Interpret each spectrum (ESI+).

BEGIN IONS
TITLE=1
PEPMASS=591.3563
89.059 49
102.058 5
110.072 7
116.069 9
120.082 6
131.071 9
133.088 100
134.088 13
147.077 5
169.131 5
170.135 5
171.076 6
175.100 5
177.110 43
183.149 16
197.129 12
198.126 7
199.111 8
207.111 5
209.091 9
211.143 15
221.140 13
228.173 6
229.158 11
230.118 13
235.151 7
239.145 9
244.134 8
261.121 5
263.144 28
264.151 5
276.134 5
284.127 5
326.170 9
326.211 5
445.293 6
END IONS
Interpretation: [M+H]+ of C26H54O14, probably HO-PEG13-OH, OCCOCCOCCOCCOCCOCCOCCOCCOCCOCCOCCOCCOCCO. Likely class: Organooxygen compounds. Confidence 0.85. Retention 198 s.
Annotated peaks: m/z 89.059 C4H9O2+; m/z 131.071 C6H11O3+; m/z 133.088 C6H13O3+; m/z 177.110 C8H17O4+; m/z 199.111 C14H15O+; m/z 221.140 C10H21O5+; m/z 229.158 C16H21O+; m/z 235.151 C11H23O5+; m/z 239.145 C17H19O+; m/z 263.144 C19H19O+
Structure candidates for C26H54O14 [M+H]+, most likely first: HO-PEG13-OH, OCCOCCOCCOCCOCCOCCOCCOCCOCCOCCOCCOCCOCCO: 0.85; not listed: 0.15

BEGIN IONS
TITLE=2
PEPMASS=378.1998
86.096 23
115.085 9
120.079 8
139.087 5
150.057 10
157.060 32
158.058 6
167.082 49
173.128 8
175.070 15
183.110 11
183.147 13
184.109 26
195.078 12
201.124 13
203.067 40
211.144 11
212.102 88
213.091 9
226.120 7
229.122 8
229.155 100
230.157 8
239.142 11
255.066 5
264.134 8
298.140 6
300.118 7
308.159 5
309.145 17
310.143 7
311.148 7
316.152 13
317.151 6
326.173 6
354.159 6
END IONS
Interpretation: Reads as magnesium adduct ion (MgC18H30N2O5+). Confidence 0.60. Retention 199 s.

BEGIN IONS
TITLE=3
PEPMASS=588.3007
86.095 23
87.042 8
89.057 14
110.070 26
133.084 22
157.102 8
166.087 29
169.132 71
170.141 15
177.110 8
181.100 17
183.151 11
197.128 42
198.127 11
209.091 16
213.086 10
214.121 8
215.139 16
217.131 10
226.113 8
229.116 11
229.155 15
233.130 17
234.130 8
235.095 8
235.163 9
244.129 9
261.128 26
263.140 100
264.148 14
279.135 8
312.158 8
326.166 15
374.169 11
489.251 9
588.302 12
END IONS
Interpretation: [M+H]+ of C29H41N5O8; a weak lead is CC(C)C(NC(=O)C1CCCN1)C(=O)NC(CCC(=O)O)C(=O)N1CCCC1C(=O)NC(Cc1ccccc1)C(=O)O or something close to it. This scan alone may not settle the call. Confidence 0.50. Retention 201 s.
Annotated peaks: m/z 86.095 C5H12N+; m/z 110.070 C5H8N3+; m/z 157.102 C12H13+; m/z 166.087 C9H12NO2+; m/z 181.100 C14H13+; m/z 183.151 C10H19N2O+; m/z 197.128 C10H17N2O2+; m/z 198.127 C14H16N+; m/z 209.091 C10H13N2O3+; m/z 213.086 C9H13N2O4+; m/z 215.139 C10H19N2O3+; m/z 217.131 C8H17N4O3+; m/z 226.113 C5H16N5O5+; m/z 229.155 C11H21N2O3+; m/z 235.163 C10H23N2O4+; m/z 244.129 C10H18N3O4+; m/z 261.128 C19H17O+; m/z 263.140 C14H19N2O3+; m/z 326.166 C10H24N5O7+; m/z 588.302 precursor

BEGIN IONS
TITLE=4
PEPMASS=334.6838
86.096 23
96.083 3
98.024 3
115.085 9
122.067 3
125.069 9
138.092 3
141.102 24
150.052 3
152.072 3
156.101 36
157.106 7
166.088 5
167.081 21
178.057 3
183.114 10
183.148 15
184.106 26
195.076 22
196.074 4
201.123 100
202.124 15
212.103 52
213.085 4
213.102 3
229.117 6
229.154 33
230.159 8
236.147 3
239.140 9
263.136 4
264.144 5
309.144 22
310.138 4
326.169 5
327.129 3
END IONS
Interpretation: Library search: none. Formula: undetermined. Small ions: 115.085 C5H11N2O+, 86.096 C5H12N+. Often a marker: 86.096 (leucine or isoleucine immonium); isomers are possible. Retention 201 s.

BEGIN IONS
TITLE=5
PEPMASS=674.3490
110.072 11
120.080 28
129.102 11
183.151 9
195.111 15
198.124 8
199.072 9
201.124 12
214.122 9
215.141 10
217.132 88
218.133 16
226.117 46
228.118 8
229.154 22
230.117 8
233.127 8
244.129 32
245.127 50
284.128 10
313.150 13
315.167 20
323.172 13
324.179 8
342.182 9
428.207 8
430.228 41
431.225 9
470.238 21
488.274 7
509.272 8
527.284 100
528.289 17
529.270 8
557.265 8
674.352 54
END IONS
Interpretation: [M+H]+ of C32H47N7O9; a weak lead is CC(C)C(NC(=O)C(CO)NC(=O)C(CCC(N)=O)NC(=O)C1CCCN1C(=O)C1CCCN1C(=O)C(N)Cc1ccccc1)C(=O)O or something close to it. Likely class: Polypeptides. This scan alone may not settle the call. Confidence 0.68. Retention 201 s.
Annotated peaks: m/z 110.072 C5H8N3+; m/z 120.080 C8H10N+; m/z 129.102 C6H13N2O+; m/z 183.151 C10H19N2O+; m/z 198.124 C9H16N3O2+; m/z 201.124 C9H17N2O3+; m/z 214.122 C14H16NO+; m/z 226.117 C10H16N3O3+; m/z 229.154 C11H21N2O3+; m/z 233.127 C13H17N2O2+; m/z 245.127 C14H17N2O2+; m/z 674.352 precursor
Structure candidates for C32H47N7O9 [M+H]+, most likely first: CC(C)C(NC(=O)C(CO)NC(=O)C(CCC(N)=O)NC(=O)C1CCCN1C(=O)C1CCCN1C(=O)C(N)Cc1ccccc1)C(=O)O: 0.68; not listed: 0.32

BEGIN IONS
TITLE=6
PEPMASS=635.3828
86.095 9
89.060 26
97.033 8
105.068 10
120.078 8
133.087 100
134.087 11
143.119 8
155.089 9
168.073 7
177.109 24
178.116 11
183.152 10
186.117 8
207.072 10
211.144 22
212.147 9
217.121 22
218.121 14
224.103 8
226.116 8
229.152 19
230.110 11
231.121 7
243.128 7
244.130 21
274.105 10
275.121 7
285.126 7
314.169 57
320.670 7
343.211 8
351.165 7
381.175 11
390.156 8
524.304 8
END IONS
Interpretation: [M+H]+ of C28H58O15, probably HO-PEG14-OH, OCCOCCOCCOCCOCCOCCOCCOCCOCCOCCOCCOCCOCCOCCO. This scan alone may not settle the call. Confidence 0.79. Retention 203 s.
Annotated peaks: m/z 89.060 C4H9O2+; m/z 133.087 C6H13O3+; m/z 217.121 C14H17O2+; m/z 231.121 C11H19O5+; m/z 285.126 C21H17O+; m/z 343.211 C18H31O6+
Structure candidates for C28H58O15 [M+H]+, most likely first: HO-PEG14-OH, OCCOCCOCCOCCOCCOCCOCCOCCOCCOCCOCCOCCOCCOCCO: 0.79; not listed: 0.21

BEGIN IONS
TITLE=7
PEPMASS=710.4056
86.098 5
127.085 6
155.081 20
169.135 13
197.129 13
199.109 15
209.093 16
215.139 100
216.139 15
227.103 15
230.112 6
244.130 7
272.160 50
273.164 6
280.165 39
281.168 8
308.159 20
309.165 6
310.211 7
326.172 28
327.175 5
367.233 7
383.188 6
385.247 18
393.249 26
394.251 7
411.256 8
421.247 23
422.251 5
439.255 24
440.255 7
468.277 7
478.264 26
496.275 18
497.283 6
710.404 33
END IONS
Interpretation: [M+H]+ of C33H55N7O10; a weak lead is CC(C)CC(NC(=O)C(NC(=O)C1CCCN1C(=O)C(N)CCC(=O)O)C(C)C)C(=O)NCC(=O)N1CCCC1C(=O)NC(C(=O)O)C(C)C or something close to it. Likely class: Polypeptides. Confidence 0.66. Retention 204 s.
Annotated peaks: m/z 86.098 C5H12N+; m/z 155.081 C7H11N2O2+; m/z 169.135 C9H17N2O+; m/z 197.129 C10H17N2O2+; m/z 209.093 C10H13N2O3+; m/z 215.139 C10H19N2O3+; m/z 216.139 C14H18NO+; m/z 280.165 C14H22N3O3+; m/z 710.404 precursor
Structure candidates for C33H55N7O10 [M+H]+, most likely first: CC(C)CC(NC(=O)C(NC(=O)C1CCCN1C(=O)C(N)CCC(=O)O)C(C)C)C(=O)NCC(=O)N1CCCC1C(=O)NC(C(=O)O)C(C)C: 0.66; not listed: 0.34

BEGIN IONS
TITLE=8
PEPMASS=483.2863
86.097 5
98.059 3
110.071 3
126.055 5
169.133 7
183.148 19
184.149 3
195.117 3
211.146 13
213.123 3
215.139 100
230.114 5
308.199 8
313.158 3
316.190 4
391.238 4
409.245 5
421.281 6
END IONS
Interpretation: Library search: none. Formula candidates: C28H39N2O5+ (score 0.21, explains 97%). Small ions: 86.097 C5H12N+. Retention 204 s.

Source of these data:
Instrument: maXis
Sample: setting: bioreactor; time: 3 h; treatment: Tyrosocholic acid
Project: Bile Acid Bioreactor Samples
